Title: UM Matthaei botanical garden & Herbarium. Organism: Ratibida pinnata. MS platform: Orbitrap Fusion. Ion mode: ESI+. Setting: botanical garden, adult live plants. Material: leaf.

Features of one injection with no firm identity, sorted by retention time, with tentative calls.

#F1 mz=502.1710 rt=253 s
<502.170, 47> (precursor);
<484.160, 100> (C25H26NO9+ loss of H2O);
<467.135, 11> (C25H23O9+ loss of H2O + NH3);
<466.150, 27> (C25H24NO8+ loss of 2 H2O);
<449.122, 9> (C25H21O8+ loss of 2 H2O + NH3);
<448.138, 6> (C25H22NO7+ loss of 3 H2O);
<436.137, 3>;
<431.112, 4> (C25H19O7+ loss of H9NO3);
<430.126, 4>;
<419.110, 3>;
<412.135, 4>;
<406.128, 8> (C23H20NO6+ loss of C2H8O4);
<389.101, 3>;
<382.129, 13> (C21H20NO6+ loss of C4H8O4);
<365.102, 4> (C21H17O6+ loss of C4H11NO4);
<352.116, 4>;
<335.089, 5>;
<334.107, 3>
Assignment: Ion C25H28NO10+, likely [M+H]+ of C25H27NO10; structure open.

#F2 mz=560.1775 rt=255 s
<516.312, 2>;
<482.114, 3>;
<445.114, 50> (C22H21O10+ loss of C5H9NO2);
<428.161, 17>;
<427.103, 100> (C22H19O9+ loss of C5H11NO3);
<422.090, 2>;
<409.092, 89> (C22H17O8+ loss of C5H13NO4);
<391.081, 35>;
<379.082, 35> (C21H15O7+ loss of C6H15NO5);
<363.085, 3>;
<349.071, 35> (C20H13O6+);
<335.092, 4>;
<325.071, 45> (C18H13O6+);
<295.093, 4>;
<295.060, 73> (C17H11O5+);
<266.107, 20>;
<248.097, 5>;
<182.050, 8>
Assignment: Ion formula probably C27H30NO12+.

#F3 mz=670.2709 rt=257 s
<341.138, 17> (C20H21O5+);
<329.138, 9> (C19H21O5+);
<323.129, 15> (C20H19O4+);
<311.128, 47> (C19H19O4+);
<291.101, 7> (C19H15O3+);
<279.102, 19> (C18H15O3+);
<205.086, 9> (C12H13O3+);
<193.086, 10> (C11H13O3+);
<187.075, 8> (C12H11O2+);
<175.076, 43> (C11H11O2+);
<161.060, 27> (C10H9O2+);
<150.077, 9> (C5H12NO4+);
<149.060, 6> (C9H9O2+);
<137.060, 100> (C8H9O2+);
<133.050, 18> (C5H9O4+);
<115.039, 21> (C5H7O3+);
<97.029, 8> (C5H5O2+);
<87.045, 9> (C4H7O2+)
Assignment: [M+NH4]+ of C31H40O15; a weak lead is COc1cc(C2Oc3c(OC)cc(C=CCO)cc3C2CO)ccc1OC1OC(CO)C(O)C(O)C1OC1OCC(O)(CO)C1O or something close to it.
Ranked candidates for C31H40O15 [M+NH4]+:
  COc1cc(C2Oc3c(OC)cc(C=CCO)cc3C2CO)ccc1OC1OC(CO)C(O)C(O)C1OC1OCC(O)(CO)C1O: 0.34
  COc1cc(C2OCC3C(c4ccc(OC5OCC(O)(CO)C5O)c(OC)c4)OCC23)ccc1OC1OC(CO)C(O)C(O)C1O: 0.05
  something else: 0.61

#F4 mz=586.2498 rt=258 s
<371.149, 2>;
<339.123, 6>;
<209.081, 100> (C11H13O4+);
<193.086, 2>;
<191.071, 2>;
<181.086, 20> (C10H13O3+);
<179.071, 3>;
<177.055, 22> (C10H9O3+);
<163.075, 9> (C10H11O2+);
<161.060, 3>;
<153.091, 8> (C9H13O2+);
<151.076, 2>;
<149.060, 15> (C9H9O2+);
<137.060, 8> (C8H9O2+);
<131.050, 2>;
<125.060, 4>;
<121.065, 3>;
<93.034, 5> (C6H5O+)
Assignment: [M+NH4]+ of C27H36O13; a weak lead is Citrusin B, COc1cc(C(O)C(CO)Oc2c(OC)cc(C=CCO)cc2OC)ccc1OC1OC(CO)C(O)C(O)C1O or something close to it.
Ranked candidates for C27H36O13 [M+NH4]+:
  Citrusin B, COc1cc(C(O)C(CO)Oc2c(OC)cc(C=CCO)cc2OC)ccc1OC1OC(CO)C(O)C(O)C1O: 0.30
  Guaiacylglycerol beta-sinapyl ether 7-O-glucoside, COc1cc(C(OC2OC(CO)C(O)C(O)C2O)C(CO)Oc2c(OC)cc(C=CCO)cc2OC)ccc1O: 0.11
  COc1cc(C(O)C(CO)Oc2c(OC)cc(C=CCOC3OC(CO)C(O)C(O)C3O)cc2OC)ccc1O: 0.03
  something else: 0.56

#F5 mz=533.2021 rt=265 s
<353.138, 16> (C21H21O5+ loss of C6H12O6);
<341.138, 29> (C20H21O5+ loss of C7H12O6);
<326.116, 3>;
<322.121, 3>;
<321.112, 14> (C20H17O4+);
<309.112, 16> (C19H17O4+);
<293.117, 3>;
<289.086, 5> (C19H13O3+);
<281.117, 10> (C18H17O3+);
<277.085, 3>;
<209.081, 3>;
<199.075, 9> (C13H11O2+);
<191.070, 13> (C11H11O3+);
<187.075, 28> (C12H11O2+);
<175.075, 27> (C11H11O2+);
<167.070, 100> (C9H11O3+);
<161.060, 12> (C10H9O2+);
<107.049, 3>
Assignment: [M+H-H2O]+ of C27H34O12; a weak lead is COc1cc(C2Oc3c(OC)cc(C=CCO)cc3C2COC2OC(CO)C(O)C(O)C2O)cc(OC)c1O or something close to it. Likely class: 2-arylbenzofuran flavonoids.

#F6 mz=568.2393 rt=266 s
<371.150, 15> (C21H23O6+ loss of C6H15NO6);
<359.149, 13> (C20H23O6+);
<353.139, 10>;
<344.126, 4>;
<341.139, 27> (C20H21O5+);
<321.111, 4>;
<309.112, 8> (C19H17O4+);
<281.118, 3>;
<217.086, 4>;
<205.086, 7> (C12H13O3+);
<199.076, 4> (C13H11O2+);
<193.086, 4>;
<191.071, 12> (C11H11O3+);
<187.076, 14> (C12H11O2+);
<179.070, 12> (C10H11O3+);
<175.075, 21> (C11H11O2+);
<167.070, 100> (C9H11O3+);
<161.060, 5> (C10H9O2+)
Assignment: [M+NH4]+ of C27H34O12; a weak lead is Scorzonoside, COc1cc(C2Oc3c(OC)cc(C=CCO)cc3C2CO)cc(OC)c1OC1OC(CO)C(O)C(O)C1O or something close to it. Likely class: 2-arylbenzofuran flavonoids.
Ranked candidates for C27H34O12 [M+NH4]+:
  Scorzonoside, COc1cc(C2Oc3c(OC)cc(C=CCO)cc3C2CO)cc(OC)c1OC1OC(CO)C(O)C(O)C1O: 0.13
  COc1cc(C2Oc3c(OC)cc(C=CCO)cc3C2COC2OC(CO)C(O)C(O)C2O)cc(OC)c1O: 0.04
  something else: 0.83

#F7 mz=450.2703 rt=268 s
<450.270, 100> (precursor);
<432.101, 5>;
<414.090, 7>;
<409.184, 8>;
<354.067, 3>;
<330.069, 6>;
<300.060, 3>;
<288.142, 3>;
<235.169, 3> (C15H23O2+);
<217.161, 3>;
<163.112, 5> (C11H15O+);
<145.102, 3> (C11H13+);
<123.081, 6> (C8H11O+);
<117.091, 4> (C6H13O2+);
<99.081, 8> (C6H11O+);
<83.050, 13> (C5H7O+);
<81.071, 23> (C6H9+);
<57.071, 5> (C4H9+)
Assignment: Ion C21H40NO9+, likely [M+NH4]+ of C21H36O9; structure open. This scan alone may not settle the call.

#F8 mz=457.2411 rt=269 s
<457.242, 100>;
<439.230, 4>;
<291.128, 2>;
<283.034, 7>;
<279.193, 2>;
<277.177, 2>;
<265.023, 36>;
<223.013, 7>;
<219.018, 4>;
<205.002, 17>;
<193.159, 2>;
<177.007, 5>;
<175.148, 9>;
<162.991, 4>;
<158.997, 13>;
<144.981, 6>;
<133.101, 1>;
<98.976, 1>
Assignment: Composition C21H38NaO9+; not identified further. This scan alone may not settle the call.

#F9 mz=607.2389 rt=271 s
<415.175, 12> (C23H27O7+ loss of C7H12O6);
<353.138, 42> (C21H21O5+);
<352.130, 28> (C21H20O5+•);
<341.138, 100> (C20H21O5+);
<340.130, 41> (C20H20O5+•);
<338.114, 14> (C20H18O5+•);
<326.115, 35> (C19H18O5+•);
<321.112, 33> (C20H17O4+);
<309.112, 35> (C19H17O4+);
<281.117, 16> (C18H17O3+);
<199.076, 17> (C13H11O2+);
<193.086, 11> (C11H13O3+);
<191.070, 21> (C11H11O3+);
<187.076, 43> (C12H11O2+);
<175.075, 49> (C11H11O2+);
<167.070, 93> (C9H11O3+);
<161.060, 21> (C10H9O2+);
<85.029, 15> (C4H5O2+)
Assignment: [M+H]+ of C30H38O13; a weak lead is Woorenoside II, COc1cc(C2Oc3c(OC)cc(C=CCOC4OC(CO)C(O)C(O)C4O)cc3C2COC(C)=O)cc(OC)c1OC or something close to it. Likely class: 2-arylbenzofuran flavonoids.

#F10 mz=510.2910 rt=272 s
<510.293, 10> (precursor);
<469.111, 6>;
<451.101, 1>;
<295.102, 2>;
<153.128, 100> (C10H17O+);
<145.050, 2>;
<135.117, 6> (C10H15+);
<133.050, 15> (C5H9O4+);
<115.039, 13> (C5H7O3+);
<113.060, 2>;
<107.086, 1>;
<97.029, 4> (C5H5O2+);
<93.070, 2>;
<87.045, 3>;
<85.029, 2>;
<81.070, 2>;
<71.050, 2>;
<69.034, 2>
Assignment: Ion formula probably C23H44NO11+.

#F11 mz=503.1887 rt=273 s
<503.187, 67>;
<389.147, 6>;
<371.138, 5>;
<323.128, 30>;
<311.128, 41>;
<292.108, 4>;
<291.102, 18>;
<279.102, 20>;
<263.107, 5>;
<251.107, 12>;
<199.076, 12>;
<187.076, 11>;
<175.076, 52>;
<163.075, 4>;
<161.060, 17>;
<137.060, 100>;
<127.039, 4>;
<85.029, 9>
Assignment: By mass alone: 85.029 C4H5O2+.

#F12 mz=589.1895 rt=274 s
<589.190, 100> (precursor);
<558.172, 2>;
<379.100, 27> (C16H20NaO9+);
<363.105, 7> (C16H20NaO8+);
<289.068, 4> (C13H14NaO6+);
<275.054, 4> (C12H12NaO6+);
<232.071, 15> (C11H13NaO4+•);
<219.063, 10> (C10H12NaO4+);
<217.047, 3> (C10H10NaO4+);
<202.060, 3>;
<201.037, 62> (C6H10NaO6+);
<185.042, 19> (C6H10NaO5+);
<157.047, 2>;
<113.021, 10> (C3H6NaO3+);
<112.014, 3>;
<96.019, 2>;
<95.011, 4> (C3H4NaO2+);
<83.011, 3> (C2H4NaO2+)
Assignment: Ion C27H34NaO13+, likely [M+Na]+ of C27H34O13; structure open.

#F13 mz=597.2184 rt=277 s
<417.154, 70> (C22H25O8+ loss of C6H12O6);
<399.143, 8> (C22H23O7+ loss of C6H14O7);
<387.144, 8> (C21H23O7+);
<367.117, 4>;
<339.123, 3>;
<263.092, 42> (C14H15O5+);
<251.091, 4> (C13H15O5+);
<245.080, 2>;
<233.081, 100> (C13H13O4+);
<221.081, 5> (C12H13O4+);
<219.102, 4>;
<209.081, 4>;
<205.087, 3>;
<187.075, 4>;
<181.050, 21> (C9H9O4+);
<167.070, 29> (C9H11O3+);
<127.040, 6> (C6H7O3+);
<85.029, 3>
Assignment: [M+H]+ of C28H36O14; a weak lead is COc1cc(C(=O)C2COC(c3cc(OC)c(OC4OC(CO)C(O)C(O)C4O)c(OC)c3)C2CO)cc(OC)c1O or something close to it. Likely class: Lignan glycosides.

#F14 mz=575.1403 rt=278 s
<557.130, 36> (C27H25O13+ loss of H2O);
<539.121, 9>;
<513.102, 31> (C25H21O12+ loss of C2H6O2);
<495.091, 15> (C25H19O11+ loss of C2H8O3);
<479.097, 9> (C25H19O10+ loss of C2H8O4);
<477.082, 9> (C25H17O10+ loss of C2H10O4);
<455.097, 100> (C23H19O10+ loss of C4H8O4);
<437.087, 12> (C23H17O9+ loss of C4H10O5);
<435.067, 9>;
<425.086, 9> (C22H17O9+ loss of C5H10O5);
<411.071, 43> (C21H15O9+ loss of C6H12O5);
<409.092, 9> (C22H17O8+ loss of C5H10O6);
<393.059, 16>;
<381.060, 12> (C20H13O8+ loss of C7H14O6);
<365.067, 8> (C20H13O7+);
<337.071, 14> (C19H13O6+);
<313.071, 12> (C17H13O6+);
<69.034, 15> (C4H5O+)
Assignment: Ion C27H27O14+, likely [M+H]+ of C27H26O14; structure open.

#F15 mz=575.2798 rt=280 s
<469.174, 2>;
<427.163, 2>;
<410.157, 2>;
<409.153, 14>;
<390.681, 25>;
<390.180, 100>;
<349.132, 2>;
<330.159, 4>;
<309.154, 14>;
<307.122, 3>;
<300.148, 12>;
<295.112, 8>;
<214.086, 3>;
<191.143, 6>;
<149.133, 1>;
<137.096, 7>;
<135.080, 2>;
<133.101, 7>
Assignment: By mass alone: 137.096 C9H13O+, 133.101 C10H13+.

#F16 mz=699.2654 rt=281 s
<323.128, 23> (C20H19O4+);
<321.112, 96> (C20H17O4+);
<311.127, 24> (C19H19O4+);
<309.112, 100> (C19H17O4+);
<297.112, 14> (C18H17O4+);
<293.117, 20> (C19H17O3+);
<291.101, 17> (C19H15O3+);
<289.085, 22> (C19H13O3+);
<285.113, 14> (C17H17O4+);
<279.102, 10> (C18H15O3+);
<277.086, 10> (C18H13O3+);
<199.076, 27> (C13H11O2+);
<187.075, 47> (C12H11O2+);
<175.075, 75> (C11H11O2+);
<163.076, 20> (C10H11O2+);
<161.060, 25> (C10H9O2+);
<137.060, 83> (C8H9O2+);
<131.049, 19> (C9H7O+)
Assignment: Ion C36H43O14+, likely [M+H]+ of C36H42O14; structure open.

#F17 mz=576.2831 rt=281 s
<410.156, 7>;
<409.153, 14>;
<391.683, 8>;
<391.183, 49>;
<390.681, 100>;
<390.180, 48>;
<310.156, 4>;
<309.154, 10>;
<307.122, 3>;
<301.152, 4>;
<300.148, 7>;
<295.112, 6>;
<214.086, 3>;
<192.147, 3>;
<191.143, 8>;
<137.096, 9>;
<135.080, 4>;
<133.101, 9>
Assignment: By mass alone: 137.096 C9H13O+, 133.101 C10H13+.

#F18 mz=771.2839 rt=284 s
<771.283, 100> (precursor);
<609.235, 4> (C33H37O11+ loss of C4H11NaO5);
<590.644, 3>;
<587.336, 3>;
<574.203, 7>;
<413.158, 20>;
<412.147, 3> (C30H20O2+•);
<402.962, 3>;
<318.321, 3>;
<301.070, 21> (C16H13O6+);
<215.068, 2> (C11H12NaO3+);
<201.037, 3> (C6H10NaO6+);
<189.053, 3> (C9H10NaO3+);
<177.056, 2> (C10H9O3+);
<137.060, 3> (C8H9O2+);
<113.021, 2> (C3H6NaO3+)
Assignment: Ion formula probably C37H48NaO16+. This scan alone may not settle the call.

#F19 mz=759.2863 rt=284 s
<353.137, 3>;
<351.123, 20> (C21H19O5+);
<341.137, 12> (C20H21O5+);
<339.123, 100> (C20H19O5+);
<321.113, 4>;
<319.095, 8>;
<309.112, 6> (C19H17O4+);
<307.097, 41> (C19H15O4+);
<279.102, 5> (C18H15O3+);
<251.107, 5> (C17H15O2+);
<229.086, 8> (C14H13O3+);
<216.078, 8>;
<209.081, 11> (C11H13O4+);
<187.075, 7> (C12H11O2+);
<177.055, 6> (C10H9O3+);
<175.075, 4> (C11H11O2+);
<167.070, 18> (C9H11O3+);
<153.055, 56> (C8H9O3+)
Assignment: Ion formula probably C38H47O16+.

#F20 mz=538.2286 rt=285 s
<341.139, 5> (C20H21O5+ loss of C6H15NO6);
<325.143, 8> (C20H21O4+);
<323.128, 23>;
<311.128, 44> (C19H19O4+);
<291.101, 9> (C19H15O3+);
<279.102, 13> (C18H15O3+);
<251.107, 4> (C17H15O2+);
<199.076, 6> (C13H11O2+);
<193.086, 7> (C11H13O3+);
<187.076, 7> (C12H11O2+);
<175.076, 100> (C11H11O2+);
<163.075, 33> (C10H11O2+);
<161.060, 11> (C10H9O2+);
<145.050, 3>;
<137.060, 77> (C8H9O2+);
<131.049, 6> (C9H7O+);
<127.039, 3>;
<85.029, 8> (C4H5O2+)
Assignment: [M+NH4]+ of C26H32O11; a weak lead is COc1cc(C2Oc3c(OC)cc(C=CCO)cc3C2COC2OC(CO)C(O)C(O)C2O)ccc1O or something close to it.
Ranked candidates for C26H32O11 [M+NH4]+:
  Dehydrodiconiferyl alcohol 4-O-beta-D-glucopyranoside, COc1cc(C2Oc3c(OC)cc(C=CCO)cc3C2CO)ccc1OC1OC(CO)C(O)C(O)C1O: 0.30
  COc1cc(C2Oc3c(OC)cc(C=CCO)cc3C2COC2OC(CO)C(O)C(O)C2O)ccc1O: 0.05
  COc1cc(C2Oc3c(OC)cc(C=CCOC4OC(CO)C(O)C(O)C4O)cc3C2CO)ccc1O: 0.05
  something else: 0.60

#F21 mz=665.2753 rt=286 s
<665.268, 17>;
<647.263, 14>;
<595.233, 17>;
<594.228, 23> (C27H39NaO13+•);
<515.205, 9>;
<497.195, 45>;
<457.167, 8>;
<445.167, 9> (C18H30NaO11+);
<379.154, 10>;
<361.143, 11> (C23H21O4+);
<351.158, 8>;
<299.127, 9> (C16H20NaO4+);
<297.113, 7> (C18H17O4+);
<175.076, 13> (C11H11O2+);
<163.075, 69> (C10H11O2+);
<151.076, 7> (C9H11O2+);
<137.060, 100> (C8H9O2+);
<131.050, 8> (C9H7O+)
Assignment: Ion formula probably C31H46NaO14+. This ion alone may not settle the call.

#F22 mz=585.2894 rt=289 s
<585.286, 100> (precursor);
<443.170, 16>;
<411.145, 15>;
<407.240, 26> (C21H36NaO6+ loss of C6H10O6);
<405.225, 31> (C21H34NaO6+ loss of C6H12O6);
<395.145, 4>;
<371.150, 4>;
<225.073, 6> (C9H14NaO5+);
<219.101, 4> (C13H15O3+);
<217.085, 5>;
<205.085, 4> (C12H13O3+);
<203.053, 31> (C6H12NaO6+);
<201.037, 11> (C6H10NaO6+);
<187.074, 7> (C10H12NaO2+);
<181.049, 7> (C9H9O4+);
<175.075, 16> (C11H11O2+);
<161.059, 4> (C10H9O2+);
<137.059, 7> (C8H9O2+)
Assignment: Ion C27H46NaO12+, likely [M+Na]+ of C27H46O12; structure open. This scan alone may not settle the call.

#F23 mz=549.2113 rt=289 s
<517.185, 9> (C30H29O8+ loss of CH4O);
<387.145, 32> (C21H23O7+ loss of C10H10O2);
<369.135, 7> (C21H21O6+ loss of C10H12O3);
<357.133, 67> (C20H21O6+ loss of C11H12O3);
<351.123, 8> (C21H19O5+ loss of C10H14O4);
<339.123, 14> (C20H19O5+);
<321.112, 6> (C20H17O4+);
<307.096, 12> (C19H15O4+);
<235.097, 9> (C13H15O4+);
<209.081, 5> (C11H13O4+);
<191.070, 24> (C11H11O3+);
<187.076, 9> (C12H11O2+);
<181.050, 15> (C9H9O4+);
<175.075, 8> (C11H11O2+);
<167.070, 34> (C9H11O3+);
<153.055, 14> (C8H9O3+);
<151.039, 12> (C8H7O3+);
<137.060, 100> (C8H9O2+)
Assignment: Ion formula probably C31H33O9+.

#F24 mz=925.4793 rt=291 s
<907.470, 29> (C47H71O17+ loss of H2O);
<451.321, 49> (C30H43O3+);
<433.310, 100> (C30H41O2+);
<351.124, 24> (C21H19O5+);
<339.124, 27> (C20H19O5+);
<327.232, 83> (C22H31O2+);
<309.221, 89> (C22H29O+);
<167.070, 15> (C9H11O3+);
<163.060, 35> (C6H11O5+);
<145.050, 46> (C6H9O4+);
<127.039, 30> (C6H7O3+);
<125.096, 67> (C8H13O+);
<123.081, 34> (C8H11O+);
<115.039, 62> (C5H7O3+);
<97.029, 52> (C5H5O2+);
<91.040, 19> (C3H7O3+);
<85.029, 45> (C4H5O2+);
<73.029, 40> (C3H5O2+)
Assignment: Ion formula probably C47H73O18+.

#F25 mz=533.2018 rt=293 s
<353.138, 38> (C21H21O5+ loss of C6H12O6);
<341.138, 30> (C20H21O5+ loss of C7H12O6);
<322.119, 4>;
<321.112, 23> (C20H17O4+);
<309.112, 14> (C19H17O4+);
<293.117, 5> (C19H17O3+);
<289.086, 9> (C19H13O3+);
<281.117, 7> (C18H17O3+);
<199.075, 11> (C13H11O2+);
<193.086, 24> (C11H13O3+);
<191.070, 15> (C11H11O3+);
<187.075, 21> (C12H11O2+);
<175.075, 50> (C11H11O2+);
<167.070, 100> (C9H11O3+);
<161.060, 11> (C10H9O2+);
<107.049, 7> (C7H7O+);
<97.029, 5> (C5H5O2+);
<85.029, 12> (C4H5O2+)
Assignment: [M+H-H2O]+ of C27H34O12; a weak lead is COc1cc(C2Oc3c(OC)cc(C=CCO)cc3C2COC2OC(CO)C(O)C(O)C2O)cc(OC)c1O or something close to it. Likely class: 2-arylbenzofuran flavonoids.
